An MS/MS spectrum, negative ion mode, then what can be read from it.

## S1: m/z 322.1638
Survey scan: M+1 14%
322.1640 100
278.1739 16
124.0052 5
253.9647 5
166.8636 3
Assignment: Best ion formula, uncertain: C17H24NO5-. It comes off at 83 s. Energy setting: 25.
Peak formulas, by exact mass: 278.1739 = C16H24NO3- (loss of CO2); 322.1640 = precursor

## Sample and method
Organism or sample type: Mus musculus
Acquired on: Thermo Q Exactive Plus Orbitrap
Sample metadata: time: 16 weeks; material: liver; treatment: high-fat diet; genotype: LBP overexpression knock-in (LBP KI/KI); method: negative mode, reversed phase C18; chromatography: Reversed phase; ACQUITY UPLC CSH C18 (100 x 2.1mm,1.7um)
Study: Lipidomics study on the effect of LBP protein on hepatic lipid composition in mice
